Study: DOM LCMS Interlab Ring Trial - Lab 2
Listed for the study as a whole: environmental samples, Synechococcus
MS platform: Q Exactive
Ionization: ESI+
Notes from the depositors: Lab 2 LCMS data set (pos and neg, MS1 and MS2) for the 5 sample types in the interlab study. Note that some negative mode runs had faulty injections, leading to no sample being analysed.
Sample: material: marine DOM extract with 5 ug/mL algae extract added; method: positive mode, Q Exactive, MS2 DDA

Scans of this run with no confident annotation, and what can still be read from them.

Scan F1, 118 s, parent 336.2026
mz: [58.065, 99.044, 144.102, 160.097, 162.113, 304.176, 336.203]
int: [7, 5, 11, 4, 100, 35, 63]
ann: ["C3H8N+", "C5H7O2+", "C7H14NO2+ (loss of C8H16O5)", null, "C7H16NO3+ (loss of C8H14O4)", "C14H26NO6+ (loss of CH4O)", "C15H30NO7+ (precursor)"]
Call: Ion C15H30NO7+, likely [M+H]+ of C15H29NO7; structure open.

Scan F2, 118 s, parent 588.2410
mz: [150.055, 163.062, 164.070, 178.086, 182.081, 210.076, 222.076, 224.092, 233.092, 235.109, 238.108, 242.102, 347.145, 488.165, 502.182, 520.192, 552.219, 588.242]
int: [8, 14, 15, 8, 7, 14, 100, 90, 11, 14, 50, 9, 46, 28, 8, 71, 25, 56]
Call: Candidate ion formulas, none certain: C25H38N3O13+ 0.30. Mass differences fit 2 H2O to 552.219.

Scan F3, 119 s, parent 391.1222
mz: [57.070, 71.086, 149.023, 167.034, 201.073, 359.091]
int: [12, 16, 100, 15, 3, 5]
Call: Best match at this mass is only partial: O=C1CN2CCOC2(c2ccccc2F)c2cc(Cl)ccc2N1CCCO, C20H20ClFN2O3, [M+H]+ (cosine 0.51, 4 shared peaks). Small ions: 71.086 C5H11+, 57.070 C4H9+.

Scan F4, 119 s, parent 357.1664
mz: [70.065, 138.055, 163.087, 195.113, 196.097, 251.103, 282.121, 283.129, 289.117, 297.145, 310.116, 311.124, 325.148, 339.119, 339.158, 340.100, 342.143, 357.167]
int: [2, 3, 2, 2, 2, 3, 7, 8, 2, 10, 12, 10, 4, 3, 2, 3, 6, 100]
ann: ["C4H8N+", "C7H8NO2+", "C9H11N2O+ (loss of C7H14O6)", "C10H15N2O2+ (loss of C6H10O5)", "C10H14NO3+ (loss of C6H11NO4)", "C12H15N2O4+ (loss of C4H10O3)", "C13H18N2O5+•", "C13H19N2O5+ (loss of C3H6O2)", null, "C14H21N2O5+ (loss of C2H4O2)", "C14H18N2O6+•", "C14H19N2O6+ (loss of C2H6O)", null, null, null, null, "C15H22N2O7+•", "C16H25N2O7+ (precursor)"]
Call: Ion formula probably C16H25N2O7+.

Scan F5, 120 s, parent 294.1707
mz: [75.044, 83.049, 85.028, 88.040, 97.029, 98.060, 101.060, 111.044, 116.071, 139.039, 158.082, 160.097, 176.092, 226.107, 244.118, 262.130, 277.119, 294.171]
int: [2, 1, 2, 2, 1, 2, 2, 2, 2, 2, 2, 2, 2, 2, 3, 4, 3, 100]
ann: ["C3H7O2+", "C5H7O+", "C4H5O2+", "C3H6NO2+", "C5H5O2+ (loss of C11H19NO2)", "C5H8NO+ (loss of C11H16O3)", "C5H9O2+ (loss of C11H15NO2)", "C6H7O2+ (loss of C10H17NO2)", "C5H10NO2+ (loss of C11H14O2)", "C7H7O3+ (loss of C9H17NO)", "C7H12NO3+ (loss of C9H12O)", "C7H14NO3+ (loss of C9H10O)", "C7H14NO4+ (loss of C9H10)", "C11H16NO4+ (loss of C5H8)", null, null, null, "C16H24NO4+ (precursor)"]
Call: Ion formula probably C16H24NO4+. A better scan would help confirm this.

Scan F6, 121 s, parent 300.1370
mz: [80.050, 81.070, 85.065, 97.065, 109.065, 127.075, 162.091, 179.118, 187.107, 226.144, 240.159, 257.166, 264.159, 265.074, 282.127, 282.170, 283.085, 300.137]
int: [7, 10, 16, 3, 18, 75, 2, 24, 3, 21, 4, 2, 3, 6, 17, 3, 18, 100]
ann: ["C5H6N+", "C6H9+", "C5H9O+", null, "C7H9O+ (loss of C8H14ClNO2)", "C7H11O2+ (loss of C8H12ClNO)", null, null, null, "C12H20NO3+ (loss of C3H3Cl)", "C13H22NO3+ (loss of C2HCl)", null, "C15H22NO3+ (loss of HCl)", null, "C15H21ClNO2+ (loss of H2O)", null, null, "C15H23ClNO3+ (precursor)"]
Call: Ion formula probably C15H23ClNO3+.

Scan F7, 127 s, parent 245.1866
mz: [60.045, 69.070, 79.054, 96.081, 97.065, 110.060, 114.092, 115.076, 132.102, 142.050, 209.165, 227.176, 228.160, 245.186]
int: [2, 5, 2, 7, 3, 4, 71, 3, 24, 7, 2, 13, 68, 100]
ann: [null, "C5H9+ (loss of C7H16N2O3)", null, "C6H10N+ (loss of C6H15NO3)", null, "C6H8NO+ (loss of C6H17NO2)", "C6H12NO+ (*C(=O)CCCCCN)", "C6H11O2+ (*CCCCCC(=O)O)", "C6H14NO2+ (*NCCCCCC(=O)O)", null, null, "C12H23N2O2+ (loss of H2O)", "C12H22NO3+ (loss of NH3)", "C12H25N2O3+ (precursor)"]
Call: [M+H]+ of C12H24N2O3, probably N-(6-aminohexanoyl)-6-aminohexanoic acid, NCCCCCC(=O)NCCCCCC(=O)O. Class: Fatty Acyls.
Candidates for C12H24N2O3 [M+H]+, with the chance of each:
N-(6-aminohexanoyl)-6-aminohexanoic acid, NCCCCCC(=O)NCCCCCC(=O)O 73%
something else 27%

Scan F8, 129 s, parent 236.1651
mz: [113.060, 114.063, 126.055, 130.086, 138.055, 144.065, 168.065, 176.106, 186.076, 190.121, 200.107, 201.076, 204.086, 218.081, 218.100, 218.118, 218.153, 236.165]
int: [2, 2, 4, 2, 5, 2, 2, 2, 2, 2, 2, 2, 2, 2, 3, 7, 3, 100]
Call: Composition C14H22NO2+; not identified further.

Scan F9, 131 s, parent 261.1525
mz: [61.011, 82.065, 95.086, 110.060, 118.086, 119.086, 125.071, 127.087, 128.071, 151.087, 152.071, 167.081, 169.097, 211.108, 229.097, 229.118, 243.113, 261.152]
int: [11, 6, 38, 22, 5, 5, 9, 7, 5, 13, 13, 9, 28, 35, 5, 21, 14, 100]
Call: Small ions: 118.086 C5H12NO2+, 95.086 C7H11+.

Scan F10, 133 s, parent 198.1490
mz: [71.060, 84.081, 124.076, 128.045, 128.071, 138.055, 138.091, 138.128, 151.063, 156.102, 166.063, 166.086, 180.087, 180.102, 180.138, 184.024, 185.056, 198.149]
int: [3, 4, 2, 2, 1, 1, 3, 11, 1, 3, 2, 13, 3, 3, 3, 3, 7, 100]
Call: Composition C11H20NO2+; not identified further.

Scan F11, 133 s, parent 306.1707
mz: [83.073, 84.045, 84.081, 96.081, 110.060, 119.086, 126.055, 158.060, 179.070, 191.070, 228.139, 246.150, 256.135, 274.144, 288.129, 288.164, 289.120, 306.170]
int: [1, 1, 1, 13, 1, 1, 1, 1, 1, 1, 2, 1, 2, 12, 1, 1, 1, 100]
ann: [null, "C4H6NO+", "C5H10N+", "C6H10N+", "C6H8NO+ (loss of C11H16O3)", "C9H11+ (loss of C8H13NO4)", "C6H8NO2+ (loss of C11H16O2)", "C10H8NO+ (loss of C7H16O3)", "C10H11O3+ (loss of C7H13NO)", "C11H11O3+ (loss of C6H13NO)", "C15H18NO+ (loss of C2H6O3)", null, null, "C16H20NO3+ (loss of CH4O)", null, null, null, "C17H24NO4+ (precursor)"]
Call: Ion C17H24NO4+, likely [M+H]+ of C17H23NO4; structure open.
Candidates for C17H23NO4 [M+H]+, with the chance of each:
COC1CC=C2CCN3CCCC4(O)COC(=O)C=C4C23C1 19%
something else 81%

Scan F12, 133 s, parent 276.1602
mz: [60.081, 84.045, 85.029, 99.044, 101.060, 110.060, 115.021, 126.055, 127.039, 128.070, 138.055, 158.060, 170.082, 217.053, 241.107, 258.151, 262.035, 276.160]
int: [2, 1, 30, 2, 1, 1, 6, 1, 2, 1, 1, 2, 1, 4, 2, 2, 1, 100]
ann: ["C3H10N+", null, "C4H5O2+ (loss of C12H17NO)", "C5H7O2+ (loss of C11H15NO)", null, null, null, null, "C6H7O3+ (loss of C10H15N)", null, null, "C10H8NO+ (loss of C6H14O2)", null, null, null, null, null, "C16H22NO3+ (precursor)"]
Call: Ion formula probably C16H22NO3+.

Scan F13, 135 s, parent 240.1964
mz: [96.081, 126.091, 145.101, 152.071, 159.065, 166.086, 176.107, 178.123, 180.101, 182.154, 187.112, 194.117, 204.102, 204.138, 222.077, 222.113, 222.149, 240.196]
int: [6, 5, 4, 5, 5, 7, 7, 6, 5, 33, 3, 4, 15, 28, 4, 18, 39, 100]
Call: Ion C14H26NO2+, likely [M+H]+ of C14H25NO2; structure open.

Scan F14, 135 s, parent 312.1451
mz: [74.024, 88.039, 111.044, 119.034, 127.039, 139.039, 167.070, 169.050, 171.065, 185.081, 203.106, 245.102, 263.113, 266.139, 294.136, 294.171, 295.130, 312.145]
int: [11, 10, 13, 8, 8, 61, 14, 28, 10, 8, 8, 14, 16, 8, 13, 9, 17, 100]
ann: ["C2H4NO2+", "C3H6NO2+", "C6H7O2+", "C4H7O4+ (loss of C11H15NO2)", "C6H7O3+ (loss of C9H15NO3)", "C7H7O3+ (loss of C8H15NO3)", "C9H11O3+ (loss of C6H11NO3)", "C8H9O4+ (loss of C7H13NO2)", "C8H11O4+ (loss of C7H11NO2)", "C9H13O4+ (loss of C6H9NO2)", "C13H15O2+ (loss of C2H7NO4)", "C11H17O6+ (loss of C4H5N)", null, "C14H20NO4+ (loss of CH2O2)", null, null, null, "C15H22NO6+ (precursor)"]
Call: Ion C15H22NO6+, likely [M+H]+ of C15H21NO6; structure open.

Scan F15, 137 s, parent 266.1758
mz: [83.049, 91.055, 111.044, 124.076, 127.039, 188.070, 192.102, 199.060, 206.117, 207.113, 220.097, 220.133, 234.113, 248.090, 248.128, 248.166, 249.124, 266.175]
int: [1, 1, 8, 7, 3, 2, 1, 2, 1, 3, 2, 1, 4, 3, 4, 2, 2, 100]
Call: Ion C15H24NO3+, likely [M+H]+ of C15H23NO3; structure open.

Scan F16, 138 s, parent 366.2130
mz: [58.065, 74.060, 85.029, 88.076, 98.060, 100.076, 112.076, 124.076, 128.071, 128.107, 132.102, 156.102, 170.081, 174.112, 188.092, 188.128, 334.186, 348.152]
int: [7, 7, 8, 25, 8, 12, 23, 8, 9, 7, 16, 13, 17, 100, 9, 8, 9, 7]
ann: ["C3H8N+", "C3H8NO+", "C4H5O2+", "C4H10NO+", "C5H8NO+", "C5H10NO+", "C6H10NO+", "C7H10NO+", "C6H10NO2+", "C7H14NO+", "C6H14NO2+", "C8H14NO2+", "C8H12NO3+ (loss of C8H20O5)", "C8H16NO3+ (loss of C8H16O5)", "C8H14NO4+ (loss of C8H18O4)", "C9H18NO3+ (loss of C7H14O5)", "C15H28NO7+ (loss of CH4O)", null]
Call: Tentatively COC1C(C)OC(OC2C(C)OC(O)C(O)C2N(C)C)C(OC)C1O or a related isomer (C16H31NO8, [M+H]+). Class: Organooxygen compounds.

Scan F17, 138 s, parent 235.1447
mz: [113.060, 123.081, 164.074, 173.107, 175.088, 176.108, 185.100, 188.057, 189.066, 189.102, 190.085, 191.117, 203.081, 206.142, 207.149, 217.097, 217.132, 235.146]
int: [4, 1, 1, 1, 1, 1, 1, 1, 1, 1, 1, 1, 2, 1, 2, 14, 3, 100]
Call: Ion formula probably C13H19N2O2+. Another ion of the same compound would help confirm this.

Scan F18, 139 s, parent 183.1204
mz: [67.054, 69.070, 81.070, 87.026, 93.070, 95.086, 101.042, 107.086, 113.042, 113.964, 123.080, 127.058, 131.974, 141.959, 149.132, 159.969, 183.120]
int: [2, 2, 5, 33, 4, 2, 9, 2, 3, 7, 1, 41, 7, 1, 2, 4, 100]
ann: [null, null, "C6H9+ (loss of C5H10S)", "C4H7S+ (loss of C7H12)", "C7H9+ (loss of C4H10S)", "C7H11+ (loss of C4H8S)", "C5H9S+ (loss of C6H10)", "C8H11+ (loss of C3H8S)", "C6H9S+ (loss of C5H10)", null, null, "C7H11S+ (loss of C4H8)", null, null, "C11H17+ (loss of H2S)", null, "C11H19S+ (precursor)"]
Call: Ion formula probably C11H19S+.

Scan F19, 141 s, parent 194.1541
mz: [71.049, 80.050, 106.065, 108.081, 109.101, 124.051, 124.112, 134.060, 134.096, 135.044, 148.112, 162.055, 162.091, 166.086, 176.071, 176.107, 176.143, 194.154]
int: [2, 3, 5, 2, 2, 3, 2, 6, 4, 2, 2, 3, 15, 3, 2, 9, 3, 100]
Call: Ion C12H20NO+, likely [M+H]+ of C12H19NO; structure open.

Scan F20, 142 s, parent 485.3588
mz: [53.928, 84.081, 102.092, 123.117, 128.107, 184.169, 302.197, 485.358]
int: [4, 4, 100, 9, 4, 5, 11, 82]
ann: [null, null, "C5H12NO+", "C9H15+", null, "C11H22NO+ (*C1CC(C)(C)N(CCO)C(C)(C)C1)", "C15H28NO5+ (*OC(=O)CCC(=O)OC1CC(C)(C)N(CCO)C(C)(C)C1)", "C26H49N2O6+ (precursor)"]
Call: [M+H]+ of C26H48N2O6, probably CC1(C)CC(OC(=O)CCC(=O)OC2CC(C)(C)N(CCO)C(C)(C)C2)CC(C)(C)N1CCO. Class: Piperidines.
Candidates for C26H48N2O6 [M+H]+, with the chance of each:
CC1(C)CC(OC(=O)CCC(=O)OC2CC(C)(C)N(CCO)C(C)(C)C2)CC(C)(C)N1CCO 72%
CCON1C(C)(C)CC(OC(=O)CCC(=O)OC2CC(C)(C)N(OCC)C(C)(C)C2)CC1(C)C 4%
something else 24%

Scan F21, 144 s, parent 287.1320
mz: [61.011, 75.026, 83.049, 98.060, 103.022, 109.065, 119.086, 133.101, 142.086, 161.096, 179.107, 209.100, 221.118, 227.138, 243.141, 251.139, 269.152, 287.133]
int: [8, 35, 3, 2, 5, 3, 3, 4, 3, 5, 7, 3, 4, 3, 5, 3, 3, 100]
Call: Candidate ion formulas, none certain: C14H23O4S+ 0.44. Mass differences fit CO2 to 243.141. Small ions: 133.101 C10H13+, 119.086 C9H11+, 109.065 C7H9O+, 98.060 C5H8NO+, 83.049 C5H7O+.

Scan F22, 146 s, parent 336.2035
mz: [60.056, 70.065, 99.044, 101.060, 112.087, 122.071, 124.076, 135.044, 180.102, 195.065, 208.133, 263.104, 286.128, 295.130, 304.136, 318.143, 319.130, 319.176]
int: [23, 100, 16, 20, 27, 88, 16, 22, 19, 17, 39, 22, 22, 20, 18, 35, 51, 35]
ann: [null, "C4H8N+", "C5H7O2+", "C5H9O2+", "C5H10N3+", "C6H8N3+", null, "C8H7O2+", "C10H14NO2+ (loss of C6H12N4O)", "C8H9N3O3+•", "C12H18NO2+ (loss of C4H8N4O)", null, null, null, null, null, null, "C16H23N4O3+ (loss of NH3)"]
Call: Ion C16H26N5O3+, likely [M+H]+ of C16H25N5O3; structure open. A better scan would help confirm this.

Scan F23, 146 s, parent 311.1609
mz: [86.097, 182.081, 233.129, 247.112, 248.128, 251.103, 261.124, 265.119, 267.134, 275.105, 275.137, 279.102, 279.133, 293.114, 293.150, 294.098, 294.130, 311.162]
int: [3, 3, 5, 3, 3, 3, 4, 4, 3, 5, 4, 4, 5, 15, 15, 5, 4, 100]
ann: ["C5H12N+", "C9H12NO3+ (loss of C6H11NO2)", "C13H17N2O2+ (loss of C2H6O3)", null, "C14H18NO3+ (loss of CH5NO2)", "C12H15N2O4+ (loss of C3H8O)", "C14H17N2O3+ (loss of CH6O2)", "C13H17N2O4+ (loss of C2H6O)", "C13H19N2O4+ (loss of C2H4O)", null, null, null, null, null, "C15H21N2O4+ (loss of H2O)", null, null, "C15H23N2O5+ (precursor)"]
Call: Ion formula probably C15H23N2O5+.

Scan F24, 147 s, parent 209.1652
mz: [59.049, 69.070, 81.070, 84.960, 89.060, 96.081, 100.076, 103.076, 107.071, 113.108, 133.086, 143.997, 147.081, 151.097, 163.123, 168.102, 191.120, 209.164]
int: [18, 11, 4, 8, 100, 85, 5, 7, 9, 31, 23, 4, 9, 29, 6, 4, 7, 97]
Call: Composition C12H21N2O+; not identified further. Another ion of the same compound would help confirm this.

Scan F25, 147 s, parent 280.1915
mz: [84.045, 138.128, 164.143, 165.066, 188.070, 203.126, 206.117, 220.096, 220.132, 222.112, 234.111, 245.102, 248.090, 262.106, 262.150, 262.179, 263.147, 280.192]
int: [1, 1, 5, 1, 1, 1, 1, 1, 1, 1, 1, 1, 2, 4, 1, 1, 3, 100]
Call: Ion formula probably C16H26NO3+.
